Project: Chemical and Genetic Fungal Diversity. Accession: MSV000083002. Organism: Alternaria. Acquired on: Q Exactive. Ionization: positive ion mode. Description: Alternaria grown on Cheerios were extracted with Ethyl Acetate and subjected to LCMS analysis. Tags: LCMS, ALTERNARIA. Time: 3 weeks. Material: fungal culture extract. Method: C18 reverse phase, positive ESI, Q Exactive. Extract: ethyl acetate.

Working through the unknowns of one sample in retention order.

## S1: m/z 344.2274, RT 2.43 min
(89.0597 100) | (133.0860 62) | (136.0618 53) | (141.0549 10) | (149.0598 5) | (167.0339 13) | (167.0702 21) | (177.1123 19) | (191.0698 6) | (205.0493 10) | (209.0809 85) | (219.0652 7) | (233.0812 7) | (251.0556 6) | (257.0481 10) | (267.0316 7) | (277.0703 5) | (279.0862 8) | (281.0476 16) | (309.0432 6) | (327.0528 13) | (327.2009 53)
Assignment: Tentatively heptaethylene glycol, OCCOCCOCCOCCOCCOCCOCCO (C14H30O8, [M+NH4]+). (p = 0.58).
Peak formulas, by exact mass: 89.0597 C4H9O2+; 133.0860 C6H13O3+; 141.0549 C7H9O3+; 149.0598 C9H9O2+; 167.0702 C9H11O3+; 177.1123 C8H17O4+; 327.2009 C14H31O8+
Possible structures for C14H30O8 [M+NH4]+ (probability): heptaethylene glycol, OCCOCCOCCOCCOCCOCCOCCO: 0.58; none of these: 0.42

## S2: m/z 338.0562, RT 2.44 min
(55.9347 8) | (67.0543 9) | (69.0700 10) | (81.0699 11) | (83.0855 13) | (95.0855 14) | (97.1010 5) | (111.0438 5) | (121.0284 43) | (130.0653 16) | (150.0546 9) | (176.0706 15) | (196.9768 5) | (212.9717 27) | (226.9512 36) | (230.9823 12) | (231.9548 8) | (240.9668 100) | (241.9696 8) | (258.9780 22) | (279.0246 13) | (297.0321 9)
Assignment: Reads as inorganic or metal-containing ion. A better scan would help confirm this. (p = 0.78)

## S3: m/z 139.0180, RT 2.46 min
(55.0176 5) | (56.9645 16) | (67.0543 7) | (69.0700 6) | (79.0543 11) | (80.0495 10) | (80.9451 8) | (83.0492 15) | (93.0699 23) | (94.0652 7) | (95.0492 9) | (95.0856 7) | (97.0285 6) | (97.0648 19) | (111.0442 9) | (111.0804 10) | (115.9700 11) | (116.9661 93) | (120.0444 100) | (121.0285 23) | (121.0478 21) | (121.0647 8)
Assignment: Not annotated.

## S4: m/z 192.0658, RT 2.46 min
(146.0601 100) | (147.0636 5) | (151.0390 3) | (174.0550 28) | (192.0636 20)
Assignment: Likely (2-oxo-2,3-dihydro-1H-indol-3-yl)acetic acid, O=C(O)CC1C(O)=Nc2ccccc21 (C10H9NO3, [M+H]+). (p = 0.77).
Peak formulas, by exact mass: 146.0601 C9H8NO+; 174.0550 C10H8NO2+; 192.0636 C10H10NO3+ precursor
Possible structures for C10H9NO3 [M+H]+ (probability): (2-oxo-2,3-dihydro-1H-indol-3-yl)acetic acid, O=C(O)CC1C(O)=Nc2ccccc21: 0.77; 4-hydroxy-1,2-dihydroquinoline-2-carboxylic acid, O=C(O)C1C=C(O)c2ccccc2N1: 0.03; none of these: 0.20

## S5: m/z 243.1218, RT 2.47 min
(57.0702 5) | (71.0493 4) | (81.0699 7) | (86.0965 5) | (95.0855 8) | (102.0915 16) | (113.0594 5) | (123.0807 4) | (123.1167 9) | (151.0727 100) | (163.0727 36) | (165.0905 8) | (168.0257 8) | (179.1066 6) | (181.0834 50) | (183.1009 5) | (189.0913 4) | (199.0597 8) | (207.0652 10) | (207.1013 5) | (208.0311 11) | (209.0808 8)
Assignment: Best ion formula, uncertain: C12H19O5+. A better scan would help confirm this. Some main peaks are unassigned, so the spectrum may be mixed.

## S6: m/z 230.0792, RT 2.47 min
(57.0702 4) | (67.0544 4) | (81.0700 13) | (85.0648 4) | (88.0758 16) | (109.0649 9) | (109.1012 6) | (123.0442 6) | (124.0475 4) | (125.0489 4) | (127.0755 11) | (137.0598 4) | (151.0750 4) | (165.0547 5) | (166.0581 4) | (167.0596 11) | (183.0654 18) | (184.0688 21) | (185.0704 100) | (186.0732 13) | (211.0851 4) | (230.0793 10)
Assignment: Best ion formula, uncertain: C11H13NNaO3+. A better scan would help confirm this.

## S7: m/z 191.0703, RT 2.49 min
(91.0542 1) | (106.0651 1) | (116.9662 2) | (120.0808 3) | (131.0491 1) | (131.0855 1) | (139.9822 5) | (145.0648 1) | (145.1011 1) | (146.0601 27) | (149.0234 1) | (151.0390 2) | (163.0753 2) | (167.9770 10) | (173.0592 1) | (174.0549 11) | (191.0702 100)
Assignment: Reads as calcium adduct ion (CaC5H15N2O3+). (p = 0.56)

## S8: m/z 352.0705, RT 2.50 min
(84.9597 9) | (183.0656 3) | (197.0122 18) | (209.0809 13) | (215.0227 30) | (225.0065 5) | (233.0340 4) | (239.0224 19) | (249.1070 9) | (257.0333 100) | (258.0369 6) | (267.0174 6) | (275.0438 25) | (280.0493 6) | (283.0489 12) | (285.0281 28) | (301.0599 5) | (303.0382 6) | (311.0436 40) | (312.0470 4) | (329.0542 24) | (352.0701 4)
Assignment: Reads as metal adduct ion. (p = 0.76)

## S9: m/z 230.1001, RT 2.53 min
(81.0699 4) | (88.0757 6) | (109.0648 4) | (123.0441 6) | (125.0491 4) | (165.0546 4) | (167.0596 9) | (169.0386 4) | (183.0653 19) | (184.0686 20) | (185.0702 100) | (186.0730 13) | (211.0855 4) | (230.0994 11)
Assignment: Small ions: 88.0757 C4H10NO+.

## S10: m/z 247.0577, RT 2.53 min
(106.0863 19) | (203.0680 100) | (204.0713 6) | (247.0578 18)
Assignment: Best ion formula, uncertain: C11H12NaO5+. (p = 0.66).
Peak formulas, by exact mass: 203.0680 C10H12NaO3+; 247.0578 C11H12NaO5+ precursor

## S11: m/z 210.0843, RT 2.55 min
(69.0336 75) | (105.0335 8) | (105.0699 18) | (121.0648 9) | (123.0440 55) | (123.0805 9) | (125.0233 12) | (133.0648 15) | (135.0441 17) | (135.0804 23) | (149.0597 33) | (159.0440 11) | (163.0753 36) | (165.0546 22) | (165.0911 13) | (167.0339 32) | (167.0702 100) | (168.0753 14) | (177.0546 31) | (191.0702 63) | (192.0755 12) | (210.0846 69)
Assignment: Ion C11H13O4+, likely [M+H]+ of C11H12O4; structure open. The selected precursor is its M+1 isotope peak. (p = 0.78)

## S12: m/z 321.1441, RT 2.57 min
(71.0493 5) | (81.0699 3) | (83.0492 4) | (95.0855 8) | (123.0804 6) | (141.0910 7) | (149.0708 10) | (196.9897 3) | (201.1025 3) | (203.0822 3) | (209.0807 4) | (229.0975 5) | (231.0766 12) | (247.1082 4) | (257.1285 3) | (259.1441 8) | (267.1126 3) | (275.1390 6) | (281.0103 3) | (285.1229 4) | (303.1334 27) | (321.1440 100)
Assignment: Best ion formula, uncertain: C16H21N2O5+. A better scan would help confirm this. (p = 0.83).
Peak formulas, by exact mass: 71.0493 C4H7O+; 81.0699 C6H9+; 83.0492 C5H7O+; 95.0855 C7H11+; 123.0804 C8H11O+; 141.0910 C8H13O2+; 149.0708 C8H9N2O+; 201.1025 C12H13N2O+; 203.0822 C11H11N2O2+; 209.0807 C11H13O4+; 229.0975 C13H13N2O2+; 231.0766 C12H11N2O3+; 247.1082 C13H15N2O3+; 257.1285 C15H17N2O2+; 259.1441 C15H19N2O2+; 267.1126 C16H15N2O2+; 275.1390 C15H19N2O3+; 285.1229 C16H17N2O3+; 303.1334 C16H19N2O4+; 321.1440 C16H21N2O5+ precursor

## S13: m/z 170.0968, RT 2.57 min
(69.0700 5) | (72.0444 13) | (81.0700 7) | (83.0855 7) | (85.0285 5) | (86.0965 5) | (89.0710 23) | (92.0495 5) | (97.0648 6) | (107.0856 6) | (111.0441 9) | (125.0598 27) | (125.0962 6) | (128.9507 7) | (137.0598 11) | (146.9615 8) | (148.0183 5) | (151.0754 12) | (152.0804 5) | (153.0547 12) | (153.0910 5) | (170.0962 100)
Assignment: Best ion formula, uncertain: C12H12N+. A better scan would help confirm this.

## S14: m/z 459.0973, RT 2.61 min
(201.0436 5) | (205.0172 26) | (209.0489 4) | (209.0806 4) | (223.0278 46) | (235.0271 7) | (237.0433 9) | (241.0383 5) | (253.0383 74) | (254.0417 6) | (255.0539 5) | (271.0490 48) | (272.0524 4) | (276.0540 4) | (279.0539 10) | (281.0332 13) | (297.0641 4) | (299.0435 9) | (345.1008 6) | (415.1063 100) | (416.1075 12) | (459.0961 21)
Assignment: Ranked ion formulas (unconfirmed): C20H19N4O7S+ 0.17.

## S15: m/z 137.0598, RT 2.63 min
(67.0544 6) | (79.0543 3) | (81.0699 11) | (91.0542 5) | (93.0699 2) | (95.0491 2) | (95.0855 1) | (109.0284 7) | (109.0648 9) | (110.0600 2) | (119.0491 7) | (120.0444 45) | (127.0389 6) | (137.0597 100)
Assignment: The ion is C8H9O2+.

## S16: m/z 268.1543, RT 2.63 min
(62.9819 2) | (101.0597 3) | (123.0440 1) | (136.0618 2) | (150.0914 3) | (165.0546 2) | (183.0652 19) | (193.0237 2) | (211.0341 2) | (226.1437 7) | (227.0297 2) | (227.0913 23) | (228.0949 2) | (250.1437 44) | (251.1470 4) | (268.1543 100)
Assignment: Best ion formula, uncertain: C14H22NO4+. (p = 0.81).
Peak formulas, by exact mass: 101.0597 C5H9O2+; 150.0914 C9H12NO+; 165.0546 C9H9O3+; 183.0652 C9H11O4+; 226.1437 C12H20NO3+; 250.1437 C14H20NO3+; 268.1543 C14H22NO4+ precursor

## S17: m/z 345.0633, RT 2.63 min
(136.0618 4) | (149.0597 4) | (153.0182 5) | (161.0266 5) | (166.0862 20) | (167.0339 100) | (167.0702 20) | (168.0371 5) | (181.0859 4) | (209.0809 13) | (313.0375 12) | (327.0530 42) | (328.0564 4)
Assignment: Ion C14H17O8S+, likely [M+H]+ of C14H16O8S; structure open. A better scan would help confirm this. (p = 0.83).
Peak formulas, by exact mass: 153.0182 C7H5O4+; 161.0266 C6H9O3S+; 167.0339 C8H7O4+; 167.0702 C9H11O3+; 209.0809 C11H13O4+; 313.0375 C13H13O7S+; 327.0530 C14H15O7S+

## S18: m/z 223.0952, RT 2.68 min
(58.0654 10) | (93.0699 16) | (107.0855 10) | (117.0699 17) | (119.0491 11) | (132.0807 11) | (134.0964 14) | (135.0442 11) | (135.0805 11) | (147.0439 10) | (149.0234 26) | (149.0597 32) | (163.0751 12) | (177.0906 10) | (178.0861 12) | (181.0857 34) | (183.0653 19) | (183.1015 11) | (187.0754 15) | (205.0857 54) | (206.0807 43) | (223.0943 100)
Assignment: Mass differences fit H2O to 205.0857, C2H2O to 181.0857, CH2O2 to 177.0906, C2H4O2 to 163.0751. Small ions: 135.0805 C9H11O+, 132.0807 C9H10N+, 117.0699 C9H9+, 107.0855 C8H11+, 93.0699 C7H9+, 58.0654 C3H8N+.

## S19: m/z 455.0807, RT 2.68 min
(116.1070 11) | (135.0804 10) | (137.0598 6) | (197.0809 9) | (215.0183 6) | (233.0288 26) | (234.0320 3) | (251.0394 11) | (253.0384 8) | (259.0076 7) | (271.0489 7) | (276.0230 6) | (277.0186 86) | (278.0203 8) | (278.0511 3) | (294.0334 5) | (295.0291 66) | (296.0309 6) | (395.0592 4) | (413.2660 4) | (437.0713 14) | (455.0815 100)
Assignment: Mass differences fit H2O to 437.0713. Small ions: 137.0598 C8H9O2+, 135.0804 C9H11O+, 116.1070 C6H14NO+. Ranked ion formulas (unconfirmed): C13H20N4O12P+ 0.38; C24H15N4O4S+ 0.23.

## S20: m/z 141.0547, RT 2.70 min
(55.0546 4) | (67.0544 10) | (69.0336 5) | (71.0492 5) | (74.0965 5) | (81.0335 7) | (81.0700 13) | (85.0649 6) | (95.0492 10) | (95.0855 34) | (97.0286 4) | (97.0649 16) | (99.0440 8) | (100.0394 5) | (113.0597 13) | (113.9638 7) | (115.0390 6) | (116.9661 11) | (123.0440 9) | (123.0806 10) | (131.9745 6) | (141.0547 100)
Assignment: Ion C7H9O3+, likely [M+H]+ of C7H8O3; structure open. (p = 0.77).
Peak formulas, by exact mass: 55.0546 C4H7+; 67.0544 C5H7+; 69.0336 C4H5O+; 71.0492 C4H7O+; 81.0335 C5H5O+; 85.0649 C5H9O+; 95.0492 C6H7O+; 97.0286 C5H5O2+; 97.0649 C6H9O+; 99.0440 C5H7O2+; 113.0597 C6H9O2+; 115.0390 C5H7O3+; 123.0440 C7H7O2+; 141.0547 C7H9O3+ precursor

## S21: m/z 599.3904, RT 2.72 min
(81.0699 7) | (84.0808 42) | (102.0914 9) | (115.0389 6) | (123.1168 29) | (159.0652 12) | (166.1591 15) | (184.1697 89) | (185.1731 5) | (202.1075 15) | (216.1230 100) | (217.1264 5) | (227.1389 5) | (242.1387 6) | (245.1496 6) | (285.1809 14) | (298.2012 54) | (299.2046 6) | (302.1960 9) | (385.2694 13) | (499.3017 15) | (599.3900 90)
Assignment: Best ion formula, uncertain: C31H55N2O9+. (p = 0.67).
Peak formulas, by exact mass: 81.0699 C6H9+; 84.0808 C5H10N+; 102.0914 C5H12NO+; 115.0389 C5H7O3+; 123.1168 C9H15+; 159.0652 C7H11O4+; 166.1591 C11H20N+; 184.1697 C11H22NO+; 202.1075 C9H16NO4+; 216.1230 C10H18NO4+; 227.1389 C11H19N2O3+; 242.1387 C12H20NO4+; 245.1496 C11H21N2O4+; 285.1809 C14H25N2O4+; 298.2012 C16H28NO4+; 302.1960 C15H28NO5+; 385.2694 C20H37N2O5+; 499.3017 C25H43N2O8+; 599.3900 C31H55N2O9+ precursor

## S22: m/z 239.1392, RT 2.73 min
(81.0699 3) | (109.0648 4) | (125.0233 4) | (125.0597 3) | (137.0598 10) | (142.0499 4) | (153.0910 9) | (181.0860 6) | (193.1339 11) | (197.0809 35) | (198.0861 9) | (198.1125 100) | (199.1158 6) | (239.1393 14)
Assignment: Best ion formula, uncertain: C12H19N2O3+. (p = 0.87).
Peak formulas, by exact mass: 137.0598 C8H9O2+; 153.0910 C9H13O2+; 181.0860 C10H13O3+; 193.1339 C11H17N2O+; 198.1125 C10H16NO3+; 239.1393 C12H19N2O3+ precursor
